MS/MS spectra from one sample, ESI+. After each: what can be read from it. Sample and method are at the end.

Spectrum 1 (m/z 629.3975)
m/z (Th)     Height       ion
141.018      97           C6H5O4+
227.180      81           C17H23+
253.197      77
325.251      199          C23H33O+
343.266      165
363.304      155
381.317      706
382.318      249
399.326      999          C27H43O2+
400.332      334
417.336      322          C27H45O3+
418.340      89
557.346      92           C33H49O7+ (H8O4 lost)
575.360      110          C33H51O8+ (3 H2O lost)
Interpretation: Best ion formula, uncertain: C33H57O11+. This spectrum alone may not be enough to confirm it. (p = 0.73). It comes off at 4.9 min.

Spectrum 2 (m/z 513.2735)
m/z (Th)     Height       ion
107.090      30
213.162      32
335.220      34
337.234      999          C18H34NaO4+ (C6H8O6 lost)
338.239      168
339.265      38
355.231      34
510.282      27
513.268      141          C24H42NaO10+ (precursor)
Interpretation: Best ion formula, uncertain: C24H42NaO10+. (p = 0.74). It comes off at 5.0 min.

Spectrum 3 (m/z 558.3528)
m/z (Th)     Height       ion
126.022      309          C2H8NO3S+
145.099      118          C11H13+
159.117      100          C12H15+
213.161      102          C16H21+
227.180      144
241.193      108          C18H25+
250.111      129          C10H20NO4S+
253.195      112
361.288      113
379.297      518
380.304      179
504.313      999          C29H46NO4S+ (3 H2O lost)
505.318      420
506.317      157
Interpretation: [M+H]+ of C29H51NO7S; a weak lead is CC(CCCC(C)C1CCC2C3C(O)CC4CC(O)CCC4(C)C3CC(O)C12C)C(=O)NCCS(=O)(=O)O or something close to it. Likely class: Steroids and steroid derivatives. A better scan would help confirm this. (p = 0.50). It comes off at 5.1 min.
Chance of each structure for C29H51NO7S [M+H]+: CC(CCCC(C)C1CCC2C3C(O)CC4CC(O)CCC4(C)C3CC(O)C12C)C(=O)NCCS(=O)(=O)O: 0.22; CC(CCCC(C)C1C(O)CC2C3C(O)CC4CC(O)CCC4(C)C3CCC21C)C(=O)NCCS(=O)(=O)O (in silico): 0.05; CC(CCCC(C)C1CCC2C3C(O)CC4CC(O)CC(O)C4(C)C3CCC12C)C(=O)NCCS(=O)(=O)O: 0.04; other: 0.69

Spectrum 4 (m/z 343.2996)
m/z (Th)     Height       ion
71.087       37
85.028       103          C4H5O2+
85.100       28
93.069       27
95.087       40           C7H11+
109.101      59           C8H13+
183.176      103
240.232      999          C15H30NO+ (C4H9NO2 lost)
241.234      143
Interpretation: Best ion formula, uncertain: C19H39N2O3+. A better scan would help confirm this. (p = 0.82). It comes off at 5.2 min.

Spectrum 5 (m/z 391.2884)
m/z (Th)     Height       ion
105.070      208          C8H9+
107.086      289          C8H11+
119.086      203          C9H11+
133.102      405          C10H13+
145.100      356          C11H13+
147.117      336          C11H15+
157.101      264          C12H13+
159.117      306          C12H15+
161.135      322
171.117      227          C13H15+
199.148      233          C15H19+ (C9H20O4 lost)
213.164      594          C16H21+ (C8H18O4 lost)
355.264      999          C24H35O2+ (2 H2O lost)
356.265      293
Interpretation: Best ion formula, uncertain: C24H39O4+. Likely class: Steroids and steroid derivatives. A better scan would help confirm this. (p = 0.85). It comes off at 5.2 min.
Chance of each structure: CC(CCC(=O)O)C1CCC2C3CC(=O)C4CC(O)CCC4(C)C3CCC12C as [M+H]+: 0.13; 3beta,7beta-Dihydroxychol-5-en-24-oic Acid, CC(CCC(=O)O)C1CCC2C3C(O)C=C4CC(O)CCC4(C)C3CCC12C as [M+H]+: 0.05; Muricholic acid, CC(CCC(=O)O)C1CCC2C3C(O)C(O)C4CC(O)CCC4(C)C3CCC12C as [M+H-H2O]+: 0.03; 12alpha-hydroxy-3-oxo-5beta-cholan-24-oate, CC(CCC(=O)O)C1CCC2C3CCC4CC(=O)CCC4(C)C3CC(O)C12C as [M+H]+: 0.03; other: 0.76

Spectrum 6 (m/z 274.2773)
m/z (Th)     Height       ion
56.966       35
70.065       246          C4H8N+
79.053       47           C6H7+ (C10H29NO2 lost)
81.069       37           C6H9+ (C10H27NO2 lost)
88.076       351          C4H10NO+ (C12H26O lost)
98.976       62
102.091      45           C5H12NO+ (C11H24O lost)
105.067      41
106.086      68           C4H12NO2+ (C12H24 lost)
157.101      80
215.125      37
224.126      59
256.262      179          C16H34NO+ (H2O lost)
274.274      999          C16H36NO2+ (precursor)
Interpretation: Best ion formula, uncertain: C16H36NO2+. (p = 0.71). It comes off at 5.2 min.
Chance of each structure: Palmitic acid, CCCCCCCCCCCCCCCC(=O)O as [M+NH4]+: 0.30; Lauryldiethanolamine, CCCCCCCCCCCCN(CCO)CCO as [M+H]+: 0.17; other: 0.53

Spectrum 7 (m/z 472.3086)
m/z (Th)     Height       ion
161.133      18           C12H17+
201.163      39           C15H21+
215.179      19           C16H23+
339.268      36           C24H35O+ (C2H8NNaO4 lost)
397.272      24
414.302      63           C26H40NO3+ (H3NaO2 lost)
415.301      23
426.271      18
444.278      22
452.248      53
454.293      79           C26H41NNaO4+ (H2O lost)
455.300      22
470.256      88
472.303      999          C26H43NNaO5+ (precursor)
Interpretation: Best ion formula, uncertain: C26H43NNaO5+. Likely class: Steroids and steroid derivatives. A better scan would help confirm this. (p = 0.84). It comes off at 5.3 min.

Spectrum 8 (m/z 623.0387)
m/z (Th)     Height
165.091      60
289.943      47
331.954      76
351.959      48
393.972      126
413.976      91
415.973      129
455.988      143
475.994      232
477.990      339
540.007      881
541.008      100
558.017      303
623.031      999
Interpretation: Likely inorganic or metal-containing ion. A better scan would help confirm this. (p = 0.77). It comes off at 5.4 min.

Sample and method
Organism: Homo sapiens
Acquired on: maXis
Preparation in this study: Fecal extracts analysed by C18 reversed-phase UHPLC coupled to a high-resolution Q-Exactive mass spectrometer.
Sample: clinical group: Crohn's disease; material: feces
Project: IBD Severity Part 2 Human Samples
